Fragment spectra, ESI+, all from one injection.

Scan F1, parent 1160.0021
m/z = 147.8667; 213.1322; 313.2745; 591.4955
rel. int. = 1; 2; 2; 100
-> Tentative composition C70H136NaO10+. This ion alone may not settle the call. Some main peaks are unassigned, so the spectrum may be mixed. RT = 6.7 min CE 30.

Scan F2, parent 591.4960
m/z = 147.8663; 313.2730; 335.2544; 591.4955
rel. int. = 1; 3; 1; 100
label = -; C19H37O3+; -; precursor
-> C35H68NaO5+; most likely C35H68O5 as [M+Na]+. No structure assigned. Class: Glycerolipids. Confidence 0.95. RT = 6.7 min CE 30.

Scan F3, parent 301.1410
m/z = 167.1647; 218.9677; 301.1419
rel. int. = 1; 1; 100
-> Ion formula C16H22NaO4+; adduct and structure open. This ion alone may not settle the call. RT = 6.8 min CE 30.

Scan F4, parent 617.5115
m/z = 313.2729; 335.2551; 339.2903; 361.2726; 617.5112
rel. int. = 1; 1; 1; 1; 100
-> Tentative composition C37H70NaO5+. RT = 6.8 min CE 30.

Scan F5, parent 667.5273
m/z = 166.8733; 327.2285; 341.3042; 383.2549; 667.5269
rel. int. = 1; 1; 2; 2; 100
label = -; C20H32NaO2+; C21H41O3+; C23H36NaO3+; precursor
-> Tentative composition C41H72NaO5+. Class: Glycerolipids. Confidence 0.62. RT = 6.8 min CE 30.

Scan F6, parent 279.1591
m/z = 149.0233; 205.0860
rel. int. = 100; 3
label = C8H5O3+ (C8H18O lost); -
-> [M+H]+ of C16H22O4; a weak lead is Dibutyl phthalate, CCCCOC(=O)c1ccccc1C(=O)OCCCC or something close to it. Class: Benzene and substituted derivatives. Confidence 0.57. RT = 6.8 min CE 30.
Chance of each structure for C16H22O4 [M+H]+: Dibutyl phthalate, CCCCOC(=O)c1ccccc1C(=O)OCCCC, p=44%; Diisobutyl phthalate, CC(C)COC(=O)c1ccccc1C(=O)OCC(C)C, p=5%; Octyl hydrogen phthalate, CCCCCCCCOC(=O)c1ccccc1C(=O)O, p=5%; other, p=46%

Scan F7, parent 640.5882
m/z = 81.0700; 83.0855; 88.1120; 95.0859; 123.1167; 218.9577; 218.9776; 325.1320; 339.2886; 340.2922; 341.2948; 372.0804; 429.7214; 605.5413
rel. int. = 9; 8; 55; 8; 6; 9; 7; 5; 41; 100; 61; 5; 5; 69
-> Ion formula C39H78NO5+; adduct and structure open. RT = 6.8 min CE 30.

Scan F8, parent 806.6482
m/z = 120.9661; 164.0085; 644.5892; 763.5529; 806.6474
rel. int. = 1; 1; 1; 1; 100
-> Ion formula C46H89NNaO8+; adduct and structure open. This ion alone may not settle the call. RT = 6.8 min CE 30.

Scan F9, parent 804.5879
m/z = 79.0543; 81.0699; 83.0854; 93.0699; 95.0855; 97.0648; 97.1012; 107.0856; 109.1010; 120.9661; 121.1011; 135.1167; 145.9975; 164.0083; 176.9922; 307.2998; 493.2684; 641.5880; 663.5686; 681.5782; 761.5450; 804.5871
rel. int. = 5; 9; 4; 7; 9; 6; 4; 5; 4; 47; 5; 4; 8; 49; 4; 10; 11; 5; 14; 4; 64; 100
label = C6H7+; C6H9+; C6H11+; C7H9+; C7H11+; C6H9O+; C7H13+; C8H11+; C8H13+; -; C9H13+; C10H15+; C2H6NNaO3P+; C2H8NNaO4P+; C3H7NaO5P+; C21H39O+; C25H43NaO6P+; C43H77O3+ (C2H7NNaO4P lost); -; -; C43H79NaO7P+ (C2H5N lost); precursor
-> Tentative composition C45H84NNaO7P+. Class: Glycerophospholipids. Confidence 0.74. RT = 6.8 min CE 30.

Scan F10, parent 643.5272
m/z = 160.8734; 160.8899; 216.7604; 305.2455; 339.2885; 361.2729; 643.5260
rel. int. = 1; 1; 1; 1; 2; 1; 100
label = -; -; -; C18H34NaO2+; C21H39O3+; C23H37O3+; precursor
-> C39H72NaO5+; most likely C39H72O5 as [M+Na]+. No structure assigned. Class: Glycerolipids. Confidence 0.98. RT = 6.9 min CE 30.

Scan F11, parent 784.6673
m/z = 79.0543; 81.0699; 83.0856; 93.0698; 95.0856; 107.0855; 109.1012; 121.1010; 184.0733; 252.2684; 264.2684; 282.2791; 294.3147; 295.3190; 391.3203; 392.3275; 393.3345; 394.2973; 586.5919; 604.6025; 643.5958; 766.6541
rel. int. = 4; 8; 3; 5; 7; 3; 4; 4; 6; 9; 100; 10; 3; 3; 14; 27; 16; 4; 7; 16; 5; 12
label = -; C6H9+; -; C7H9+; C7H11+; -; -; -; -; C17H34N+; C18H34N+; C18H36NO+; -; -; C25H43O3+; C25H44O3+•; -; -; C40H76NO+ (C6H14O7 lost); C40H78NO2+ (C6H12O6 lost); -; C46H88NO7+ (H2O lost)
-> Likely the lipid HexCer 40:1;O2 (C46H89NO8, [M+H]+). Confidence 0.84. The spectrum may be mixed. RT = 6.9 min CE 30.

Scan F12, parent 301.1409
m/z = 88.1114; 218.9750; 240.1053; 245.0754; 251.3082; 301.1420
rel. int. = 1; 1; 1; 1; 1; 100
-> Tentative composition C16H22NaO4+. RT = 6.9 min CE 30.

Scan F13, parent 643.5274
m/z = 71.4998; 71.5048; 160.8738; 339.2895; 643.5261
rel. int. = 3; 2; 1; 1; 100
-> Ion formula C39H72NaO5+; adduct and structure open. This scan alone may not settle the call. RT = 6.9 min CE 30.

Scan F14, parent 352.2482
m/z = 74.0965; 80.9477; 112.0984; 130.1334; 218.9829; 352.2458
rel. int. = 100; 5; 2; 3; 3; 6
label = C4H12N+; -; -; -; -; precursor
-> Tentative composition C20H34NO4+. Confidence 0.60. RT = 7.0 min CE 30.

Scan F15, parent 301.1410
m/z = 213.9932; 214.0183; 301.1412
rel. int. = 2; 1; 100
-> Ion formula C16H22NaO4+; adduct and structure open. This ion alone may not settle the call. RT = 7.0 min CE 30.

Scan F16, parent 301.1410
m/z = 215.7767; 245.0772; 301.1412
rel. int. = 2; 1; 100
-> Ion formula C16H22NaO4+; adduct and structure open. This ion alone may not settle the call. RT = 7.1 min CE 30.

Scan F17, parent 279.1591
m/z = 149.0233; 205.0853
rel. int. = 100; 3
label = C8H5O3+ (C8H18O lost); -
-> [M+H]+ of C16H22O4; a weak lead is Dibutyl phthalate, CCCCOC(=O)c1ccccc1C(=O)OCCCC or something close to it. Confidence 0.58. RT = 7.1 min CE 30.
Chance of each structure for C16H22O4 [M+H]+: Dibutyl phthalate, CCCCOC(=O)c1ccccc1C(=O)OCCCC, p=44%; Diisobutyl phthalate, CC(C)COC(=O)c1ccccc1C(=O)OCC(C)C, p=6%; Octyl hydrogen phthalate, CCCCCCCCOC(=O)c1ccccc1C(=O)O, p=5%; other, p=45%

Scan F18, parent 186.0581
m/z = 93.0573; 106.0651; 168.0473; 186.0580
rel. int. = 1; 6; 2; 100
label = C6H7N+•; C7H8N+ (CH4O2S lost); C8H10NOS+ (H2O lost); precursor
-> Tentative composition C8H12NO2S+. This spectrum alone may not be enough to confirm it. Confidence 0.82. RT = 7.1 min CE 30.

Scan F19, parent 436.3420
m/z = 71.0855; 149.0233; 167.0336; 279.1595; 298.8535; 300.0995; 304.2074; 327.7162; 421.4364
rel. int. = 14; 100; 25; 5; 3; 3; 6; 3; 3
label = C5H11+; C8H5O3+; C8H7O4+; C16H23O4+ (C10H23N lost); -; -; -; -; -
-> C26H46NO4+; most likely C26H42O4 as [M+NH4]+. No structure assigned. Class: Benzene and substituted derivatives. Confidence 0.93. RT = 7.2 min CE 30.
Chance of each structure for C26H42O4 [M+NH4]+: Dinonyl phthalate, CCCCCCCCCOC(=O)c1ccccc1C(=O)OCCCCCCCCC, p=11%; Octyl decyl phthalate, CCCCCCCCCCOC(=O)c1ccccc1C(=O)OCCCCCCCC, p=5%; 1-O-heptyl 2-O-undecyl benzene-1,2-dicarboxylate, CCCCCCCCCCCOC(=O)c1ccccc1C(=O)OCCCCCCC, p=4%; bis(2-ethylheptyl) benzene-1,2-dicarboxylate, CCCCCC(CC)COC(=O)c1ccccc1C(=O)OCC(CC)CCCCC, p=3%; other, p=77%

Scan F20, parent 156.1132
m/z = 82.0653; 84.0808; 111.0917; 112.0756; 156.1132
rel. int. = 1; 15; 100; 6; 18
label = -; C5H10N+ (C2H4N2O lost); C6H11N2+ (CH3NO lost); C6H10NO+ (CH4N2 lost); precursor
-> C7H14N3O+; most likely C7H13N3O as [M+H]+. No structure assigned. Class: Carboxylic acids and derivatives. Confidence 0.71. RT = 7.2 min CE 30.

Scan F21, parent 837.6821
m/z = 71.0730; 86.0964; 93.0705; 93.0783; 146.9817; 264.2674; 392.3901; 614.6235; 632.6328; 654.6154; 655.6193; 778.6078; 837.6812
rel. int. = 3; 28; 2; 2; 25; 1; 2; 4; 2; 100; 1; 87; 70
label = -; C5H12N+; -; -; C2H5NaO4P+; -; -; -; -; C42H81NNaO2+ (C5H14NO4P lost); -; C44H86NNaO6P+ (C3H9N lost); precursor
-> Likely the lipid SM 42:1;O2 (C47H95N2O6P, [M+Na]+). Confidence 0.84. RT = 7.2 min CE 30.

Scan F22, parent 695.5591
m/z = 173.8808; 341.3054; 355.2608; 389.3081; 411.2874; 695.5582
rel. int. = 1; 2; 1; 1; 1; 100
label = -; C21H41O3+; C22H36NaO2+; -; C25H40NaO3+; precursor
-> Tentative composition C43H76NaO5+. RT = 7.2 min CE 30.

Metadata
Species: Homo sapiens
Acquired on: Thermo Q Exactive HF hybrid Orbitrap
Study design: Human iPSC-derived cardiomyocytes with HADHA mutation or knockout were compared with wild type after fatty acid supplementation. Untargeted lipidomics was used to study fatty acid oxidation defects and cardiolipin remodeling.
Treatment: fatty acid supplementation
Mass range: lowmz
Time: 12 days
Genotype: HADHA mutant
Material: iPSC-derived cardiomyocytes
Method: reversed phase C18, positive mode
Dataset: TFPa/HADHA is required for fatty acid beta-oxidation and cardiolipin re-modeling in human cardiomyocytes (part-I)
